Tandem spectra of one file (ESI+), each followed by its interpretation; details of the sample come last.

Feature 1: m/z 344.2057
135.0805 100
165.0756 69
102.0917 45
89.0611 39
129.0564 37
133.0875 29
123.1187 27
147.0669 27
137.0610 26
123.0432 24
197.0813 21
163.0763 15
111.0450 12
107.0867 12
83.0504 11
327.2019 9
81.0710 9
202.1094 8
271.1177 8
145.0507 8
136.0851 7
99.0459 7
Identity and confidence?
Best ion formula, uncertain: C17H30NO6+. A better scan would help confirm this. Estimated probability 0.87. Retention 2.7 min.
Annotated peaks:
- 81.0710 C6H9+
- 83.0504 C5H7O+
- 107.0867 C8H11+
- 111.0450 C6H7O2+
- 135.0805 C9H11O+
- 137.0610 C8H9O2+
- 145.0507 C6H9O4+
- 163.0763 C10H11O2+
- 165.0756 C6H13O5+
- 197.0813 C10H13O4+
- 271.1177 C13H19O6+ (loss of C4H11N)

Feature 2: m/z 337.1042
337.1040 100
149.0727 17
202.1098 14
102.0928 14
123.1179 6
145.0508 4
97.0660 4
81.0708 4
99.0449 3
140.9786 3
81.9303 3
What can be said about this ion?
Ion formula C18H18NaO5+; adduct and structure open. This ion alone may not settle the call. Retention 2.7 min.

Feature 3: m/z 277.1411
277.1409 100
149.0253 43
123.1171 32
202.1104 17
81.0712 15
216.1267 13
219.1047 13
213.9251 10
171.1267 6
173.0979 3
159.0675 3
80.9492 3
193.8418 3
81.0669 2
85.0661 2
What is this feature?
Best ion formula, uncertain: C14H22NaO4+. This ion alone may not settle the call. Retention 2.7 min.

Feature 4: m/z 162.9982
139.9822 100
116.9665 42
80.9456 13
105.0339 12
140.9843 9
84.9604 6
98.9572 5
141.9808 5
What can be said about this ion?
Likely inorganic or metal-containing ion. Estimated probability 0.80. Retention 2.7 min.

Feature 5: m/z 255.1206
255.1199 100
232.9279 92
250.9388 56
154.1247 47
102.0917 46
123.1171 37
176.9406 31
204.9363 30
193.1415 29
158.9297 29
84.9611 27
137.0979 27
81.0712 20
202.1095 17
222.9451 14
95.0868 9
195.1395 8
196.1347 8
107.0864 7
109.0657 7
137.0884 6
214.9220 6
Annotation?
Ion formula C11H20NaO5+; adduct and structure open. This ion alone may not settle the call. Some main peaks are unassigned, so the spectrum may be mixed. Retention 2.8 min.

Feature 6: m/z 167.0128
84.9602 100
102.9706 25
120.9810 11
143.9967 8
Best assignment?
Likely inorganic or metal-containing ion. Estimated probability 0.80. Retention 2.7 min.

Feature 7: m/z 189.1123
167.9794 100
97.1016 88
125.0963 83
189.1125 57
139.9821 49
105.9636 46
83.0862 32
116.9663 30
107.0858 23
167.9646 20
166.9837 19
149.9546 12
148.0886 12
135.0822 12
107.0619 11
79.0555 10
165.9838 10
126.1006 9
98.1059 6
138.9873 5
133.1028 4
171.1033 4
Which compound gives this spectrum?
Best ion formula, uncertain: C9H17O4+. Retention 2.8 min.

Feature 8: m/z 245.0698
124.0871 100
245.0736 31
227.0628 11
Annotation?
Candidate ion formulas, none certain: C8H13N4O3S+ (70% of fragment height). Fragments with one fitting formula: 124.0871 C6H10N3+. Retention 2.8 min.

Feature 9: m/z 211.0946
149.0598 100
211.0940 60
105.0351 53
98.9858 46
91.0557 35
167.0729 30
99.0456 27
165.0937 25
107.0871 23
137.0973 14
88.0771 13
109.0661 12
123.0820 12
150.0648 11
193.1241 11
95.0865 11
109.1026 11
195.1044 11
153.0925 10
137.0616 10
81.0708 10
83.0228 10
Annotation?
Best ion formula, uncertain: C9H16NaO4+. A better scan would help confirm this. Retention 2.8 min.

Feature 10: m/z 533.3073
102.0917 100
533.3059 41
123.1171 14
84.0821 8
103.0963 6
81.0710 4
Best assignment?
Fragments with one fitting formula: 102.0917 C5H12NO+. Retention 2.8 min.

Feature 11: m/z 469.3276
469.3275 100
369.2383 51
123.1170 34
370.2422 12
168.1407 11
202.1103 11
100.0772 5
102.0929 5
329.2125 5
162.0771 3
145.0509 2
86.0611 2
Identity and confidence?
Candidate ion formulas, none certain: C25H45N2O6+ (52% of fragment height). Retention 2.8 min.

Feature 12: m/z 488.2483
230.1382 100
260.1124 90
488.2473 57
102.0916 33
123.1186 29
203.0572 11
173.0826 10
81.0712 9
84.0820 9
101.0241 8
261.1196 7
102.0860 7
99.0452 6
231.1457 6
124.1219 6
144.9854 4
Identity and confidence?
Fragments with one fitting formula: 101.0241 C4H5O3+, 99.0452 C5H7O2+. Retention 2.7 min.

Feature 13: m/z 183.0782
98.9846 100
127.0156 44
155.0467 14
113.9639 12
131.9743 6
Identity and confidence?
[M+H]+ of C6H15O4P; probably Triethyl phosphate, CCOP(=O)(OCC)OCC or a near isomer. Class: Organic phosphoric acids and derivatives. Estimated probability 0.84. Retention 2.8 min.
Candidates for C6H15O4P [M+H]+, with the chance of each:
- Triethyl phosphate, CCOP(=O)(OCC)OCC 49%
- none of these 51%
Annotated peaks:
- 98.9846 H4O4P+ (loss of C6H12)
- 127.0156 C2H8O4P+ (loss of C4H8)
- 155.0467 C4H12O4P+ (loss of C2H4)

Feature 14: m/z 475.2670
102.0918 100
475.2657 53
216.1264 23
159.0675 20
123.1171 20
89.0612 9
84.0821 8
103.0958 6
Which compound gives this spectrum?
Fragments with one fitting formula: 102.0918 C5H12NO+. Retention 2.7 min.

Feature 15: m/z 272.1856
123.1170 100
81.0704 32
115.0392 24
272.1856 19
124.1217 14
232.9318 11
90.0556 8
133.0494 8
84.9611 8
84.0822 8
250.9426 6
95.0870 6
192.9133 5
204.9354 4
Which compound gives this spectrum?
Ion formula C14H26NO4+; adduct and structure open. Class: Carboxylic acids and derivatives. A better scan would help confirm this. Estimated probability 0.98. Retention 2.7 min.
Annotated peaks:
- 81.0704 C6H9+
- 90.0556 C3H8NO2+
- 115.0392 C5H7O3+
- 133.0494 C5H9O4+
- 272.1856 C14H26NO4+ precursor

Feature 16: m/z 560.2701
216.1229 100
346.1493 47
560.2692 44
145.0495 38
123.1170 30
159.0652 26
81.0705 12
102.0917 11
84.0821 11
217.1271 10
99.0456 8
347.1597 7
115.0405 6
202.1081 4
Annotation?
Fragments with one fitting formula: 102.0917 C5H12NO+, 81.0705 C6H9+. Retention 2.7 min.

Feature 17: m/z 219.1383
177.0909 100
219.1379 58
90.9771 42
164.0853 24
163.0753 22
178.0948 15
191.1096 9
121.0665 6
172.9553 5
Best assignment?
C14H19O2+; most likely C14H18O2 as [M+H]+. No structure assigned. Estimated probability 0.72. Retention 2.7 min.
Candidates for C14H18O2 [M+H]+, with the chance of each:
- 2,2,7,7-tetramethyl-3,6-dihydrofuro[3,2-g][1]benzofuran, CC1(C)Cc2ccc3c(c2O1)OC(C)(C)C3 20%
- 2,2-dimethyl-7-(2-methylprop-2-enoxy)-3H-1-benzofuran, C=C(C)COc1cccc2c1OC(C)(C)C2 16%
- 3,8-dimethyl-2,3,4,7,8,9-hexahydropyrano[2,3-g]chromene, CC1COc2cc3c(cc2C1)OCC(C)C3 6%
- none of these 58%
Annotated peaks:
- 163.0753 C10H11O2+ (loss of C4H8)
- 177.0909 C11H13O2+ (loss of C3H6)
- 219.1379 C14H19O2+ precursor

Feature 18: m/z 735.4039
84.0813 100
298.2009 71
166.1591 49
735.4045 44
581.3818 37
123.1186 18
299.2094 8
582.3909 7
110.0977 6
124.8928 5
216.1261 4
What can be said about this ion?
Fragments with one fitting formula: 166.1591 C11H20N+, 84.0813 C5H10N+. Retention 2.7 min.

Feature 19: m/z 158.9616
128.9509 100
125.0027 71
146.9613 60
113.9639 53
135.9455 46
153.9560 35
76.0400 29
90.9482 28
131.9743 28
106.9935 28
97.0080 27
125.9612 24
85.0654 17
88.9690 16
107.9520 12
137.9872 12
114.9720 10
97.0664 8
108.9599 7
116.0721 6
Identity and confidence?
Likely inorganic or metal-containing ion. Estimated probability 0.80. Retention 2.7 min.

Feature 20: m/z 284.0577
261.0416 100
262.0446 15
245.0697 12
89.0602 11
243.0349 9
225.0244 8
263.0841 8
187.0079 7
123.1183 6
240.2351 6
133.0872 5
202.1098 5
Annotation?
Fragments with one fitting formula: 133.0872 C6H13O3+, 89.0602 C4H9O2+. Retention 2.8 min.

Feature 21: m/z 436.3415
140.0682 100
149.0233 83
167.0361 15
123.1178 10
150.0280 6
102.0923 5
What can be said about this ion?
Best ion formula, uncertain: C26H46NO4+. Some main peaks are unassigned, so the spectrum may be mixed. Retention 2.7 min.

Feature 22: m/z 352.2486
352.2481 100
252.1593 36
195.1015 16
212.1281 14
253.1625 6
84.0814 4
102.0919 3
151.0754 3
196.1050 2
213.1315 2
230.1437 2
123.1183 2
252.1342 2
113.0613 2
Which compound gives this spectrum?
Best ion formula, uncertain: C20H34NO4+. Estimated probability 0.68. Retention 2.8 min.
Annotated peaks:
- 84.0814 C5H10N+
- 102.0919 C5H12NO+
- 151.0754 C9H11O2+
- 195.1015 C11H15O3+
- 212.1281 C11H18NO3+
- 252.1593 C14H22NO3+
- 352.2481 C20H34NO4+ precursor

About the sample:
Listed for the study as a whole: Homo sapiens, environmental samples
Mass spectrometer: Orbitrap (Q-Exactive)
Study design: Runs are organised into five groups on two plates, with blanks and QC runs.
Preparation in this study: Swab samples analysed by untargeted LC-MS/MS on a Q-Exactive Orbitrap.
Material: swab
Accession: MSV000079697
